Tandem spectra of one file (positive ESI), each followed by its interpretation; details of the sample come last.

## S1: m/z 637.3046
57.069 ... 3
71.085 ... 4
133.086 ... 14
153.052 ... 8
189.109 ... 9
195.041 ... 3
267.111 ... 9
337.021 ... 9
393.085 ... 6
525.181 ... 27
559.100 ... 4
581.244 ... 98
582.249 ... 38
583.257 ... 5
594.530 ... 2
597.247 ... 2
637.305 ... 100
Best ion formula, uncertain: C23H46N6NaO13+. This scan alone may not settle the call. Retention 7.2 min.

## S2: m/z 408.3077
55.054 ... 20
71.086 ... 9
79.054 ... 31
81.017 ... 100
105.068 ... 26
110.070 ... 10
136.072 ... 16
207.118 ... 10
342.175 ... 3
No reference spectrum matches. No formula scored well. Small ions: 79.054 C6H7+, 71.086 C5H11+, 55.054 C4H7+. Retention 7.2 min.

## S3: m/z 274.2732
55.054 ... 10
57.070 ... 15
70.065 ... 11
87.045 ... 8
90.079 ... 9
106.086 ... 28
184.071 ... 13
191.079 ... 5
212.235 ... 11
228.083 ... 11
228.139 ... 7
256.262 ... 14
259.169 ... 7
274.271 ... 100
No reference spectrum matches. Ranked ion formulas (unconfirmed): C16H36NO2+ (52% of fragment height). If right, neutral C16H35NO2, [M+H]+. Assuming C16H36NO2+: fragments: 256.262 C16H34NO+, 106.086 C4H12NO2+, 87.045 C4H7O2+, 70.065 C4H8N+, 57.070 C4H9+, 55.054 C4H7+. Losses from the precursor: H2O to 256.262. Retention 7.2 min.

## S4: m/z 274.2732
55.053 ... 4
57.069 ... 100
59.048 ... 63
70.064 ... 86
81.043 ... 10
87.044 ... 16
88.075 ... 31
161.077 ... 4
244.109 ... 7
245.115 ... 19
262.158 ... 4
Composition C16H36NO2+; not identified further. This scan alone may not settle the call. Retention 7.2 min.

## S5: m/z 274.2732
56.057 ... 8
57.069 ... 100
70.065 ... 79 C4H8N+
107.023 ... 63
107.085 ... 91 C8H11+ loss of C8H25NO2
117.068 ... 8
187.114 ... 2
Best ion formula, uncertain: C16H36NO2+. This scan alone may not settle the call. Confidence 0.90. Retention 7.3 min.
Possible structures (probability): 0.30 Palmitic acid, CCCCCCCCCCCCCCCC(=O)O as [M+NH4]+ | 0.07 Lauryldiethanolamine, CCCCCCCCCCCCN(CCO)CCO as [M+H]+ | 0.05 Octyl octanoate, CCCCCCCCOC(=O)CCCCCCC as [M+NH4]+ | 0.58 something else

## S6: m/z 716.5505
57.069 ... 27 C4H9+
87.044 ... 4 C4H7O2+
89.059 ... 39 C4H9O2+
89.089 ... 1
91.078 ... 3
99.118 ... 15
127.147 ... 14 C9H19+
133.085 ... 20 C6H13O3+
134.089 ... 15
175.094 ... 14
177.112 ... 13 C8H17O4+
199.131 ... 5
221.135 ... 15
354.714 ... 4
397.259 ... 5
503.312 ... 5
513.342 ... 7
636.872 ... 3
638.311 ... 2
699.525 ... 34 C36H75O12+ loss of NH3
699.702 ... 2
700.527 ... 5
701.523 ... 3
716.549 ... 100 C36H78NO12+ (precursor)
Ion C36H78NO12+, likely [M+NH4]+ of C36H74O12; structure open. Confidence 0.74. Retention 7.3 min.
Possible structures for C36H74O12 [M+NH4]+ (probability): 0.17 CCCCCCCCCCCCCCOCCOCCOCCOCCOCCOCCOCCOCCOCCOCCOCCO | 0.03 CCCCCCCCCCCCOCCCCOCCOCCOCCOCCOCCOCCOCCOCCOCCOCCO | 0.80 something else

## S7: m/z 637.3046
55.054 ... 15 C4H7+
57.069 ... 100 C4H9+
58.074 ... 9
83.049 ... 18 C5H7O+
87.044 ... 9 C4H7O2+
98.983 ... 13
132.085 ... 6
141.069 ... 25 C11H9+
142.908 ... 8
147.114 ... 10
151.016 ... 6
163.016 ... 27
221.037 ... 2
239.043 ... 20
337.019 ... 29
355.235 ... 4
356.792 ... 6
394.089 ... 5
[M+Na]+ of C23H46N6O13; a weak lead is Neomycin, NCC1OC(OC2C(CO)OC(OC3C(O)C(N)CC(N)C3OC3OC(CN)C(O)C(O)C3N)C2O)C(N)C(O)C1O or something close to it. This scan alone may not settle the call. Confidence 0.57. Retention 7.2 min.
Possible structures for C23H46N6O13 [M+Na]+ (probability): 0.57 Neomycin, NCC1OC(OC2C(CO)OC(OC3C(O)C(N)CC(N)C3OC3OC(CN)C(O)C(O)C3N)C2O)C(N)C(O)C1O | 0.43 something else

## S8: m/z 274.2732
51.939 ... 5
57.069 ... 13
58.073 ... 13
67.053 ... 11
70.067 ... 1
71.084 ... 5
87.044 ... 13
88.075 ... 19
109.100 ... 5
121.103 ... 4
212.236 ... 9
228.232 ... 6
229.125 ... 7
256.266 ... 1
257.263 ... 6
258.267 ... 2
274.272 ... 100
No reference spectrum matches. No formula scored well. Losses from the precursor: C2H6O to 228.232. Small ions: 88.075 C4H10NO+, 67.053 C5H7+, 57.069 C4H9+. Retention 7.2 min.

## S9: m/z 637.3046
57.069 ... 47
83.047 ... 35 C3H8NaO+
87.042 ... 35
89.060 ... 25 C4H9O2+
99.042 ... 21
117.091 ... 10 C6H13O2+
141.069 ... 18
147.042 ... 35
147.113 ... 23
148.120 ... 36
151.017 ... 33
159.079 ... 21 C9H12NaO+
159.114 ... 13
190.168 ... 8
231.076 ... 16 C12H11N2O3+
239.043 ... 25
240.052 ... 8
260.992 ... 11
282.273 ... 6
283.103 ... 15
283.265 ... 20
295.114 ... 20
337.020 ... 31
337.697 ... 2
339.033 ... 3
393.085 ... 100
397.199 ... 18
413.062 ... 6
450.426 ... 3
469.118 ... 50
470.121 ... 17
525.178 ... 98 C15H30N6NaO13+ loss of C8H16
526.183 ... 17
581.245 ... 33
582.245 ... 37
637.300 ... 4 C23H46N6NaO13+ (precursor)
Best ion formula, uncertain: C23H46N6NaO13+. Class: Organooxygen compounds. Confidence 0.66. Retention 7.2 min.
Possible structures for C23H46N6O13 [M+Na]+ (probability): 0.24 Neomycin, NCC1OC(OC2C(CO)OC(OC3C(O)C(N)CC(N)C3OC3OC(CN)C(O)C(O)C3N)C2O)C(N)C(O)C1O | 0.76 something else

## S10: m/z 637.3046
57.070 ... 100 C4H9+
83.048 ... 4
89.060 ... 3
141.068 ... 24
147.113 ... 22 C6H15N2O2+
151.016 ... 9
175.094 ... 9
193.040 ... 7
193.158 ... 17
239.049 ... 30
281.219 ... 9
283.266 ... 3
295.103 ... 27
337.022 ... 61
339.033 ... 3
342.106 ... 13
393.083 ... 80
396.096 ... 5 C9H19N5NaO11+
469.114 ... 43 C11H22N6NaO13+ loss of C12H24
525.107 ... 8
525.173 ... 35 C15H30N6NaO13+ loss of C8H16
526.182 ... 21
577.190 ... 6
581.241 ... 15 C19H38N6NaO13+ loss of C4H8
582.248 ... 18
584.258 ... 8
637.306 ... 10 C23H46N6NaO13+ (precursor)
[M+Na]+ of C23H46N6O13; probably Neomycin, NCC1OC(OC2C(CO)OC(OC3C(O)C(N)CC(N)C3OC3OC(CN)C(O)C(O)C3N)C2O)C(N)C(O)C1O or a near isomer. Class: Organooxygen compounds. This scan alone may not settle the call. Confidence 0.80. Retention 7.3 min.
Possible structures for C23H46N6O13 [M+Na]+ (probability): 0.40 Neomycin, NCC1OC(OC2C(CO)OC(OC3C(O)C(N)CC(N)C3OC3OC(CN)C(O)C(O)C3N)C2O)C(N)C(O)C1O | 0.60 something else

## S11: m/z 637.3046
133.088 ... 11 C9H11N+•
221.135 ... 6 C6H17N6O3+
279.843 ... 14
303.228 ... 7
468.984 ... 6
523.468 ... 2
525.176 ... 20 C15H30N6NaO13+ loss of C8H16
581.239 ... 98 C19H38N6NaO13+ loss of C4H8
582.241 ... 35
583.238 ... 4
584.242 ... 6
637.301 ... 100 C23H46N6NaO13+ (precursor)
Best ion formula, uncertain: C23H46N6NaO13+. This scan alone may not settle the call. Confidence 0.85. Retention 7.3 min.

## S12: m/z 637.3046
57.070 ... 62 C4H9+
83.048 ... 15 C5H7O+
89.058 ... 26
115.051 ... 13
129.070 ... 11 C10H9+
141.067 ... 12
142.070 ... 19
147.116 ... 41 C11H15+
148.120 ... 28
151.016 ... 4
161.132 ... 13 C12H17+
169.118 ... 5
177.108 ... 21
189.168 ... 6
239.048 ... 37
255.227 ... 4 C10H28N6Na+
260.995 ... 7
283.261 ... 17 C14H31N6+
298.308 ... 18
337.023 ... 70
338.023 ... 4
367.135 ... 8
393.083 ... 57
394.095 ... 27 C12H21NNaO12+
396.085 ... 11 C10H19N3NaO12+
409.405 ... 17
427.278 ... 7
469.115 ... 45 C11H22N6NaO13+ loss of C12H24
470.140 ... 17
471.121 ... 11
495.169 ... 8
525.179 ... 66 C15H30N6NaO13+ loss of C8H16
526.186 ... 100
527.180 ... 18
581.240 ... 70 C19H38N6NaO13+ loss of C4H8
582.244 ... 32
Best ion formula, uncertain: C23H46N6NaO13+. Class: Organooxygen compounds. Confidence 0.90. Retention 7.2 min.

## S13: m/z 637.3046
57.070 ... 69 C4H9+
58.073 ... 25
59.048 ... 20
83.048 ... 22
83.087 ... 11
89.059 ... 5 C4H9O2+
117.035 ... 7
147.115 ... 23
148.122 ... 4
193.082 ... 18
268.930 ... 5
296.147 ... 5
317.166 ... 15
321.250 ... 5
337.024 ... 100
339.026 ... 3
375.082 ... 4
393.088 ... 32
394.088 ... 38
395.096 ... 6
413.048 ... 6
449.151 ... 10
464.293 ... 11 C19H43N3NaO8+ loss of C4H3N3O5
469.115 ... 45 C11H22N6NaO13+ loss of C12H24
470.122 ... 12
525.180 ... 90
526.182 ... 27
527.179 ... 7
581.239 ... 62 C19H38N6NaO13+ loss of C4H8
582.245 ... 31
Best ion formula, uncertain: C23H46N6NaO13+. This scan alone may not settle the call. Confidence 0.87. Retention 7.2 min.

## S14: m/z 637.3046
83.048 ... 13 C5H7O+
89.058 ... 8
99.116 ... 10 C7H15+
131.163 ... 4
179.118 ... 3
239.051 ... 4
257.020 ... 5
259.246 ... 3
295.101 ... 5
327.198 ... 3
337.021 ... 12
393.082 ... 7
470.114 ... 5
481.257 ... 2
561.393 ... 3
565.051 ... 7
581.241 ... 70 C19H38N6NaO13+ loss of C4H8
581.321 ... 3
582.247 ... 18
583.243 ... 7
584.342 ... 2
637.305 ... 100 C23H46N6NaO13+ (precursor)
Best ion formula, uncertain: C23H46N6NaO13+. This scan alone may not settle the call. Confidence 0.82. Retention 7.2 min.

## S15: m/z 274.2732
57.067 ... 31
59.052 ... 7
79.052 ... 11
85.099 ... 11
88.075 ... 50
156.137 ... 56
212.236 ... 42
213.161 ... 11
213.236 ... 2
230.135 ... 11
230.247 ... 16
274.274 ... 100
Best ion formula, uncertain: C16H36NO2+. Retention 7.3 min.

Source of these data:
Organism or sample type: Tunicata
Mass spectrometer: 6545 Q-TOF LC/MS
Preparation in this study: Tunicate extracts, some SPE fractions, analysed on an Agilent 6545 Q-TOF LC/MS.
Material: tunicate
Method: Agilent 6545 Q-TOF LC/MS
Study: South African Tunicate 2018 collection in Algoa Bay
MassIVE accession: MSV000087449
